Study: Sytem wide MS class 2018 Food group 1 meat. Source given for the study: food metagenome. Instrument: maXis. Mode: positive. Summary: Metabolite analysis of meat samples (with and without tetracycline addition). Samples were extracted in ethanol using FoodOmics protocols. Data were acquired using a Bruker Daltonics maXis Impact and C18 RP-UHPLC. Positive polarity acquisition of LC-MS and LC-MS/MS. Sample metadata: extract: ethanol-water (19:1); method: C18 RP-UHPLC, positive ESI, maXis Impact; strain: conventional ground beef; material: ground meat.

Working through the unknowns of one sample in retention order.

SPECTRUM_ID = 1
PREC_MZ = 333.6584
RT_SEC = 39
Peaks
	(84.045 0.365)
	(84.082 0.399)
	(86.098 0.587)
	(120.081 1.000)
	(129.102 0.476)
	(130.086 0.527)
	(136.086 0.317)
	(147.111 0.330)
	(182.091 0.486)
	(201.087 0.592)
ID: Small ions: 120.081 C8H10N+. Commonly read as 120.081 (phenylalanine immonium), though other structures fit.

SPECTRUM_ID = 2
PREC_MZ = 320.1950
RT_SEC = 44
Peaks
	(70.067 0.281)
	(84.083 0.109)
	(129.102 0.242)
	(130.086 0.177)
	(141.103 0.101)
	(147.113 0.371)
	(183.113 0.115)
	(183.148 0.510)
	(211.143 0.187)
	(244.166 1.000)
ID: Small ions: 147.113 C6H15N2O2+, 141.103 C7H13N2O+, 130.086 C6H12NO2+.

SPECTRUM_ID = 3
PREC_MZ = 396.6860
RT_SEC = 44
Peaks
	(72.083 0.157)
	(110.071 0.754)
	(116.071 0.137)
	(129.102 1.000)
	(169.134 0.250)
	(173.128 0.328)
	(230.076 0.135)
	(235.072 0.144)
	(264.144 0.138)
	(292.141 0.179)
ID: Small ions: 169.134 C9H17N2O+, 116.071 C5H10NO2+, 110.071 C5H8N3+. Commonly read as 110.071 (histidine immonium), though other structures fit.

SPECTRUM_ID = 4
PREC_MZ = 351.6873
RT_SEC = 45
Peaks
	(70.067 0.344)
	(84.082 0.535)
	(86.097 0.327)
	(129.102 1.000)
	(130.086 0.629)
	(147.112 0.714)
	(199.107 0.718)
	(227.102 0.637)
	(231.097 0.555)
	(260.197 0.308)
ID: Small ions: 147.112 C6H15N2O2+, 86.097 C5H12N+, 84.082 C5H10N+. Commonly read as 86.097 (leucine or isoleucine immonium), 84.082 (lysine or pipecolate immonium), though other structures fit.

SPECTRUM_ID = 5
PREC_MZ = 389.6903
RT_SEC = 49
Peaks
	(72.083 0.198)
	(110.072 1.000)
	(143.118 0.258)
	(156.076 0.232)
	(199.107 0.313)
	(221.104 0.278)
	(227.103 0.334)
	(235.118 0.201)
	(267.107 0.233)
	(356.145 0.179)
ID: Small ions: 156.076 C6H10N3O2+.

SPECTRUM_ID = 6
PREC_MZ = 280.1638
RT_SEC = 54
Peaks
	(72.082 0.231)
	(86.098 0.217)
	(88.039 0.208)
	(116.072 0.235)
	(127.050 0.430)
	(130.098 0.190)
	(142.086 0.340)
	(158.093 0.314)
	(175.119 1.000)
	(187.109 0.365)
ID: Small ions: 127.050 C5H7N2O2+, 88.039 C3H6NO2+, 72.082 C4H10N+.

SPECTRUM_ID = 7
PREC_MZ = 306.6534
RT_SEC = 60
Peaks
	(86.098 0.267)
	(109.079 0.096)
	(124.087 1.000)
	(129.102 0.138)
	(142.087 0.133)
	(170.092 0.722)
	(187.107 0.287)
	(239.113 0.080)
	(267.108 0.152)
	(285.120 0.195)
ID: No confident match or formula.

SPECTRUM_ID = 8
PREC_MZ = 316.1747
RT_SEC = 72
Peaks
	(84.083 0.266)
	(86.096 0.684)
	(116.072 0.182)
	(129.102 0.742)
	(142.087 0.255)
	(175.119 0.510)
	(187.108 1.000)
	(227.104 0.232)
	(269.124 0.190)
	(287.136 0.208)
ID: Small ions: 86.096 C5H12N+. Commonly read as 86.096 (leucine or isoleucine immonium), though other structures fit.

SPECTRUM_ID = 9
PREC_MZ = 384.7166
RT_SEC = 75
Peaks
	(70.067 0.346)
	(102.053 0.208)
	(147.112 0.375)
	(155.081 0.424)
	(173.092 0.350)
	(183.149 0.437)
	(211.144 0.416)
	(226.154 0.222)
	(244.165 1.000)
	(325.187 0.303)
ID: Small ions: 173.092 C7H13N2O3+, 147.112 C6H15N2O2+.

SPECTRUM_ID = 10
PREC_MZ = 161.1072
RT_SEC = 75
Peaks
	(91.055 0.048)
	(103.055 0.042) [C8H7+ loss of C2H6N2]
	(115.055 0.180) [C9H7+ loss of CH6N2]
	(116.059 0.042)
	(117.068 0.212)
	(128.051 0.036)
	(143.072 0.430) [C10H9N+•]
	(144.080 1.000) [C10H10N+ loss of NH3]
	(145.083 0.130)
	(155.060 0.098)
ID: Likely Tryptamine, NCCc1c[nH]c2ccccc12 (C10H12N2, [M+H]+). (p = 0.83).
Ranked candidates for C10H12N2 [M+H]+: Tryptamine, NCCc1c[nH]c2ccccc12 (83%); none of these (17%)

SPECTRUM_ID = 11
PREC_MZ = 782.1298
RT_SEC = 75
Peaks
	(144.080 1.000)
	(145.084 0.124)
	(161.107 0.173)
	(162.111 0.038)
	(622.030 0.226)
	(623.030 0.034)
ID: Small ions: 161.107 C10H13N2+, 144.080 C10H10N+.

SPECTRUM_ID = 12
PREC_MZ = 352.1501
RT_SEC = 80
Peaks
	(84.045 0.203) [C4H6NO+]
	(102.056 0.708) [C4H8NO2+]
	(120.081 1.000) [C8H10N+]
	(121.084 0.079)
	(124.039 0.154) [C6H6NO2+]
	(129.103 0.096)
	(141.065 0.700) [C6H9N2O2+]
	(159.076 0.600) [C6H11N2O3+]
	(166.086 0.509) [C9H12NO2+]
	(187.072 0.077) [C7H11N2O4+]
ID: [M+H]+ of C16H21N3O6; a weak lead is Gly-Glu-Phe, NCC(=O)NC(CCC(=O)O)C(=O)NC(Cc1ccccc1)C(=O)O or something close to it. (p = 0.67).
Ranked candidates for C16H21N3O6 [M+H]+: Gly-Glu-Phe, NCC(=O)NC(CCC(=O)O)C(=O)NC(Cc1ccccc1)C(=O)O (67%); Glu-Gly-Phe, NC(CCC(=O)O)C(=O)NCC(=O)NC(Cc1ccccc1)C(=O)O (4%); none of these (29%)

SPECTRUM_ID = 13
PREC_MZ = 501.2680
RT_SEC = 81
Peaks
	(129.102 1.000)
	(183.150 0.586) [C10H19N2O+]
	(195.077 0.376) [C9H11N2O3+]
	(211.145 0.265)
	(212.102 0.221) [C7H12N6O2+•]
	(240.135 0.702) [C11H18N3O3+]
	(266.151 0.722) [C13H20N3O3+]
	(308.159 0.635)
	(325.186 0.520)
	(353.221 0.334)
ID: Tentative composition C21H37N6O8+. This spectrum alone may not be enough to confirm it. (p = 0.59)

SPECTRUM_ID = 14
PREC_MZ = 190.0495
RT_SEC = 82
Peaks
	(89.040 0.068)
	(116.050 0.229) [C8H6N+ loss of C2H2O3]
	(117.058 0.033)
	(144.044 0.293) [C9H6NO+ loss of CH2O2]
	(162.054 1.000) [C9H8NO2+ loss of CO]
	(163.059 0.114)
ID: Likely Kynurenic acid, O=C(O)c1cc(=O)c2ccccc2[nH]1 (C10H7NO3, [M+H]+). Class: Quinolines and derivatives. (p = 0.79).
Ranked candidates for C10H7NO3 [M+H]+: Kynurenic acid, O=C(O)c1cc(=O)c2ccccc2[nH]1 (79%); 8-hydroxy-2-quinolinecarboxylic acid, O=C(O)c1ccc2cccc(O)c2n1 (5%); none of these (16%)

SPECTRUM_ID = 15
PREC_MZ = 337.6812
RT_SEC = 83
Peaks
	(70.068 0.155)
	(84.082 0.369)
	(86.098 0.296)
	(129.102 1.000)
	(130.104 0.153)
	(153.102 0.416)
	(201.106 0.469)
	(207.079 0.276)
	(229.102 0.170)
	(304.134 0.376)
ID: Not annotated.

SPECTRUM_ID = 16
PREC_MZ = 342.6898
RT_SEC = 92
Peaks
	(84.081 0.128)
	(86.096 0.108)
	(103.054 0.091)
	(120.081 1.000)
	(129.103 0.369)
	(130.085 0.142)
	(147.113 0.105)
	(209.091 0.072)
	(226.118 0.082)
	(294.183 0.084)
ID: Small ions: 120.081 C8H10N+, 103.054 C8H7+, 86.096 C5H12N+, 84.081 C5H10N+. Commonly read as 120.081 (phenylalanine immonium), though other structures fit.

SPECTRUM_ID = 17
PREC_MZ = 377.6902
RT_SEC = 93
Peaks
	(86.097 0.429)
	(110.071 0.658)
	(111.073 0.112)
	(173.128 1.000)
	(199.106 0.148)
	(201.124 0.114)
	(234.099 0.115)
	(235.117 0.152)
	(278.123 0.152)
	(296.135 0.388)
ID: Small ions: 86.097 C5H12N+. Commonly read as 86.097 (leucine or isoleucine immonium), though other structures fit.

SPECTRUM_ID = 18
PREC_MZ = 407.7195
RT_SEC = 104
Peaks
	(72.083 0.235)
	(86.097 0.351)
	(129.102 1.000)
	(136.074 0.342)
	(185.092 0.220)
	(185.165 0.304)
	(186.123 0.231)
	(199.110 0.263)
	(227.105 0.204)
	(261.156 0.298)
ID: Small ions: 86.097 C5H12N+. Commonly read as 86.097 (leucine or isoleucine immonium), though other structures fit.

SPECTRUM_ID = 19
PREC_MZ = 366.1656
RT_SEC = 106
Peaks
	(84.045 0.277)
	(102.055 0.987) [C4H8NO2+]
	(120.081 0.828) [C8H10N+]
	(129.102 0.107)
	(155.082 0.207) [C7H11N2O2+]
	(166.085 0.737) [C9H12NO2+]
	(173.091 1.000) [C7H13N2O3+]
	(201.085 0.137)
	(231.113 0.230) [C13H15N2O2+]
	(277.116 0.223)
ID: [M+H]+ of C17H23N3O6; a weak lead is Glu-Ala-Phe, CC(NC(=O)C(N)CCC(=O)O)C(=O)NC(Cc1ccccc1)C(=O)O or something close to it. (p = 0.53).
Ranked candidates for C17H23N3O6 [M+H]+: Glu-Ala-Phe, CC(NC(=O)C(N)CCC(=O)O)C(=O)NC(Cc1ccccc1)C(=O)O (19%); Ala-Glu-Phe, CC(N)C(=O)NC(CCC(=O)O)C(=O)NC(Cc1ccccc1)C(=O)O (9%); none of these (72%)

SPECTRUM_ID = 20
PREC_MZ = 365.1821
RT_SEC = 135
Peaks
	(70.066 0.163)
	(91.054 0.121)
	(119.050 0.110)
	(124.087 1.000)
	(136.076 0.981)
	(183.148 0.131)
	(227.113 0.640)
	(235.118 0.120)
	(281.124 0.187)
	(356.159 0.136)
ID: Small ions: 91.054 C7H7+. Formula candidates: C17H25N4O5+ 0.10.

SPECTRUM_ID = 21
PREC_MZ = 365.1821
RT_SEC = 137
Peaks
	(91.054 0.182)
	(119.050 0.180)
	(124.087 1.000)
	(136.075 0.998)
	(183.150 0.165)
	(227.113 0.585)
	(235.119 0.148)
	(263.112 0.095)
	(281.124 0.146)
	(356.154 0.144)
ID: Small ions: 91.054 C7H7+. Commonly read as 91.054 (benzyl or tropylium), though other structures fit. Formula candidates: C17H25N4O5+ 0.10.

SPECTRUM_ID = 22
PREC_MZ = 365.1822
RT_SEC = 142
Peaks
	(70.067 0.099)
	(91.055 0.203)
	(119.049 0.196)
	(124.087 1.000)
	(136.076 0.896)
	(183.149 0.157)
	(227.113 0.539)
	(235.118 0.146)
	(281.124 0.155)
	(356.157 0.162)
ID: Small ions: 124.087 C6H10N3+, 91.055 C7H7+. Commonly read as 91.055 (benzyl or tropylium), though other structures fit. Formula candidates: C17H25N4O5+ 0.09.

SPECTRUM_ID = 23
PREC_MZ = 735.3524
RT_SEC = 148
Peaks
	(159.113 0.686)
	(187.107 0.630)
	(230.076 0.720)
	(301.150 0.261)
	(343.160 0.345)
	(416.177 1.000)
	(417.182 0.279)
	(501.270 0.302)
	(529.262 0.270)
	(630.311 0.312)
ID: Unassigned.

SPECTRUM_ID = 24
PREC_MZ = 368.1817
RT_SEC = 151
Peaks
	(70.067 0.126)
	(91.054 0.215) [C7H7+]
	(119.050 0.140)
	(124.087 1.000) [C6H10N3+]
	(125.089 0.182)
	(136.075 0.547) [C8H10NO+]
	(137.078 0.236)
	(227.114 0.348)
	(235.118 0.175) [C10H19O6+]
	(281.125 0.154) [C14H19NO5+•]
ID: Likely formula C17H25N3O6 ([M+H]+, ion C17H26N3O6+). (p = 0.75)

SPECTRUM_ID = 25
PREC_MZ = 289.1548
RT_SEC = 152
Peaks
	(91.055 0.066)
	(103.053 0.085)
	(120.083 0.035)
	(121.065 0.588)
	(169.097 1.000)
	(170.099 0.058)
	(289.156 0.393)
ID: Formula candidates: C16H21N2O3+ 0.85. The first would be C16H20N2O3 as [M+H]+. Assuming C16H21N2O3+: fragment formulas: 169.097 C8H13N2O2+, 121.065 C8H9O+, 103.053 C8H7+, 91.055 C7H7+.

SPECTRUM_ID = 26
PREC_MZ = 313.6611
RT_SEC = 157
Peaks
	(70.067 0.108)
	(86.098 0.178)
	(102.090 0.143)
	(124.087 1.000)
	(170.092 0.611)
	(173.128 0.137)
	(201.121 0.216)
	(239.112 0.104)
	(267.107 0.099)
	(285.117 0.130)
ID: Not annotated.

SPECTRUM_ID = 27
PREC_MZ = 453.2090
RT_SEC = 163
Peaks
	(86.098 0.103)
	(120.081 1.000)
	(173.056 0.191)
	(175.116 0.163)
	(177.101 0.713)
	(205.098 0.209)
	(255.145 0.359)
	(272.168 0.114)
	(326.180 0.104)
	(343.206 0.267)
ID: Small ions: 173.056 C6H9N2O4+, 120.081 C8H10N+. Commonly read as 120.081 (phenylalanine immonium), though other structures fit.

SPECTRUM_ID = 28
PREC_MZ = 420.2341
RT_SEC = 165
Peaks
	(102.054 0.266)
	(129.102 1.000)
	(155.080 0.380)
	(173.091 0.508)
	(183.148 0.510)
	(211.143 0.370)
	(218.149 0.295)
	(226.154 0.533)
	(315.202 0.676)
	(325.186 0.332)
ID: Small ions: 173.091 C7H13N2O3+, 102.054 C4H8NO2+.

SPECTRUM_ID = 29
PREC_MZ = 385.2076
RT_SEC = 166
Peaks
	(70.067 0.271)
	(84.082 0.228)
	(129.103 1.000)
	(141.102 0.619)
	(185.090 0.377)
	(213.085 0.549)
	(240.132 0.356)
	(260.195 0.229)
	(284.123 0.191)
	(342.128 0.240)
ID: Small ions: 84.082 C5H10N+. Commonly read as 84.082 (lysine or pipecolate immonium), though other structures fit.

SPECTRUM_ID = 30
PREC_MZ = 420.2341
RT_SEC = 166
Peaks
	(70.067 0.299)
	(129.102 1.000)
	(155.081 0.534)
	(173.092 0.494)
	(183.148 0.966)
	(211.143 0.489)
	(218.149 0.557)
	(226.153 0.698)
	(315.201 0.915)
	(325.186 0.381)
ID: Small ions: 173.092 C7H13N2O3+.
